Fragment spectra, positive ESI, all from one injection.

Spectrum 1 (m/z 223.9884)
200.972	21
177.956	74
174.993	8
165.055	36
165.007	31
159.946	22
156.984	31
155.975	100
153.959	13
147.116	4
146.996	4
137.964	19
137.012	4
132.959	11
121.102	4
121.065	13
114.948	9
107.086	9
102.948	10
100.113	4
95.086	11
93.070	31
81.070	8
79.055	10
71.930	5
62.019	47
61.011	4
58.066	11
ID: Likely inorganic or metal-containing ion. Eluted at 287 s.

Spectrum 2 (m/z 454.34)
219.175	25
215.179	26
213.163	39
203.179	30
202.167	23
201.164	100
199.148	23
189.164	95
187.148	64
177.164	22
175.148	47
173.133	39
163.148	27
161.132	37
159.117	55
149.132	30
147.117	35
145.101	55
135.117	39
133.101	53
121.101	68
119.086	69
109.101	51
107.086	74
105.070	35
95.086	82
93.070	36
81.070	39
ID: Composition C30H45O3+; not identified further. What was isolated is the M+1 isotope of that ion. Eluted at 287 s.

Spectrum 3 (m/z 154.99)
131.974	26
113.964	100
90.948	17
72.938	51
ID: Likely inorganic or metal-containing ion. Eluted at 287 s.

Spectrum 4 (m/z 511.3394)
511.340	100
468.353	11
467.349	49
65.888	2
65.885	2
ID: No annotation. Eluted at 288 s.

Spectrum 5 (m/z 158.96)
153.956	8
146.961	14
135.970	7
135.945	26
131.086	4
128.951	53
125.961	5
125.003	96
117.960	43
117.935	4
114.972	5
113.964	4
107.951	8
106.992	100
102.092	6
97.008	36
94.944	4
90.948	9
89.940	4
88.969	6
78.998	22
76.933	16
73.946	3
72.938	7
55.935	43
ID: Reads as calcium adduct ion (CaC4H2NO2Na+). Eluted at 288 s.

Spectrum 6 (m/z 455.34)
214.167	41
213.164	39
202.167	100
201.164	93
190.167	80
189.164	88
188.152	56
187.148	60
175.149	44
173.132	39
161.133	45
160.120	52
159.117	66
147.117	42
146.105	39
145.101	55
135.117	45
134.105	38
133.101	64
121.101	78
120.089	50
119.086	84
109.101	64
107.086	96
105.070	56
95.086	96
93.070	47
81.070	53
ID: By mass alone: 173.132 C13H17+, 161.133 C12H17+, 159.117 C12H15+, 147.117 C11H15+, 145.101 C11H13+, 135.117 C10H15+, 133.101 C10H13+, 119.086 C9H11+, 109.101 C8H13+, 107.086 C8H11+, 105.070 C8H9+, 95.086 C7H11+, 93.070 C7H9+, 81.070 C6H9+. Eluted at 289 s.

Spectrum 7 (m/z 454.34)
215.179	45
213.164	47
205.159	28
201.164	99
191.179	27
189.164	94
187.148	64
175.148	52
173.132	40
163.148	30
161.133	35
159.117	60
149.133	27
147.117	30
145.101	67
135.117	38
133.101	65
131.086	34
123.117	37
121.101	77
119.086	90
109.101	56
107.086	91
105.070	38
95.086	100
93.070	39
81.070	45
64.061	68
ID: Composition C30H45O3+; not identified further. What was isolated is the M+1 isotope of that ion. Eluted at 291 s.

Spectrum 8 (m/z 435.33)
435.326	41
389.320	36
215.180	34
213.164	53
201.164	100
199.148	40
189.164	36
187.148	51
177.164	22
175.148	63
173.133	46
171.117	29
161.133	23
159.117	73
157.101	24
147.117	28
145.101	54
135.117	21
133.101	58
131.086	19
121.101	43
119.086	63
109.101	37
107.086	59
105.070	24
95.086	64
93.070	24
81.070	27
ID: By mass alone: 173.133 C13H17+, 171.117 C13H15+, 161.133 C12H17+, 159.117 C12H15+, 157.101 C12H13+, 147.117 C11H15+, 145.101 C11H13+, 135.117 C10H15+, 133.101 C10H13+, 131.086 C10H11+, 119.086 C9H11+, 109.101 C8H13+, 107.086 C8H11+, 105.070 C8H9+, 95.086 C7H11+, 93.070 C7H9+, 81.070 C6H9+. Eluted at 291 s.

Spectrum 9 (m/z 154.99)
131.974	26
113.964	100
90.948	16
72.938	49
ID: Likely inorganic or metal-containing ion. Eluted at 292 s.

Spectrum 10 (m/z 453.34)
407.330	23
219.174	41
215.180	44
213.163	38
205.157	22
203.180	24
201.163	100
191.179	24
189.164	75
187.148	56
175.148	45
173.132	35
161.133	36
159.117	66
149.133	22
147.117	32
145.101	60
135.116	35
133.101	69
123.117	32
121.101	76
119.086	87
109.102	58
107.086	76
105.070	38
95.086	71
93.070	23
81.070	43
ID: By mass alone: 173.132 C13H17+, 161.133 C12H17+, 159.117 C12H15+, 149.133 C11H17+, 147.117 C11H15+, 145.101 C11H13+, 133.101 C10H13+, 123.117 C9H15+, 119.086 C9H11+, 109.102 C8H13+, 107.086 C8H11+, 105.070 C8H9+, 95.086 C7H11+, 93.070 C7H9+, 81.070 C6H9+. Eluted at 292 s.

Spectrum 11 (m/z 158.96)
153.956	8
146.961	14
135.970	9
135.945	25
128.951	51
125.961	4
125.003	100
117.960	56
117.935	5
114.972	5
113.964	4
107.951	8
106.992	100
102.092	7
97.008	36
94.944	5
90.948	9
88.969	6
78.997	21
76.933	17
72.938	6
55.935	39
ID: Reads as calcium adduct ion (CaC4H2NO2Na+). Eluted at 292 s.

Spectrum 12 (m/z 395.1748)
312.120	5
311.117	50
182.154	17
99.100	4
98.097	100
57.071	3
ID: By mass alone: 98.097 C6H12N+. Eluted at 293 s.

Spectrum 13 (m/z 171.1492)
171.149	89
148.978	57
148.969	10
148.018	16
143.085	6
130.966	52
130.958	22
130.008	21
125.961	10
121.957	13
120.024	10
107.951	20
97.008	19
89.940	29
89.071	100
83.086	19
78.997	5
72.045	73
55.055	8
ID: By mass alone: 89.071 C3H9N2O+, 83.086 C6H11+, 72.045 C3H6NO+. Eluted at 293 s.

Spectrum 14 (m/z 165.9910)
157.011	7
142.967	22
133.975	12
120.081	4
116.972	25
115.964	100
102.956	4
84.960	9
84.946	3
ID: Likely inorganic or metal-containing ion. Eluted at 293 s.

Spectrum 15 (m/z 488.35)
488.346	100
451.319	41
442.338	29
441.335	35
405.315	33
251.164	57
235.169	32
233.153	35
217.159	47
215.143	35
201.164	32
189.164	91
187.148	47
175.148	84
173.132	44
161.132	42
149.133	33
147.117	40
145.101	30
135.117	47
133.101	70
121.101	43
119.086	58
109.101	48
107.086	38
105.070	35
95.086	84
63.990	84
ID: By mass alone: 149.133 C11H17+, 135.117 C10H15+, 133.101 C10H13+, 119.086 C9H11+, 109.101 C8H13+, 107.086 C8H11+, 105.070 C8H9+, 95.086 C7H11+. Eluted at 294 s.

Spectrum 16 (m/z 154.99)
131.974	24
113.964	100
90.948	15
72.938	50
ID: Likely inorganic or metal-containing ion. Eluted at 296 s.

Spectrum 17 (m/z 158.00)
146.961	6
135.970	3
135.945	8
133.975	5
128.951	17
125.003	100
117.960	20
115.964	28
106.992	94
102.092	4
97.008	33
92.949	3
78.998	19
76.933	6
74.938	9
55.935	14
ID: Likely inorganic or metal-containing ion. This scan alone may not settle the call. Eluted at 297 s.

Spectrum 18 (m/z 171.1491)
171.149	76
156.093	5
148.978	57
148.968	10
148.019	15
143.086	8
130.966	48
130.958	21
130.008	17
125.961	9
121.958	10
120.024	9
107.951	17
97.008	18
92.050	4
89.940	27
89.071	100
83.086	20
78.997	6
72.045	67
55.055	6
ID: By mass alone: 89.071 C3H9N2O+, 83.086 C6H11+, 72.045 C3H6NO+, 55.055 C4H7+. Eluted at 298 s.

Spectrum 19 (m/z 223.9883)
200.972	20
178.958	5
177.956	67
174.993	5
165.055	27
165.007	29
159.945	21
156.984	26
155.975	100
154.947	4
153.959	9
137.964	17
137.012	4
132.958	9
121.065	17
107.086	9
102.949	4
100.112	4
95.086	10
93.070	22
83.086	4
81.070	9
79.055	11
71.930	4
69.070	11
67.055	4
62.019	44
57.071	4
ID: Likely inorganic or metal-containing ion. Eluted at 299 s.

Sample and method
Sample origin: Euphorbiaceae
Mass spectrometer: Q-Exactive Plus
Preparation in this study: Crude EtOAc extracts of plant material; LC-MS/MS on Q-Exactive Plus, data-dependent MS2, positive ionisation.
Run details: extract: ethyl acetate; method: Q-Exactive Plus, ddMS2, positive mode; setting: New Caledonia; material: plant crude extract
Study: New Caledonian Euphorbiaceae part2
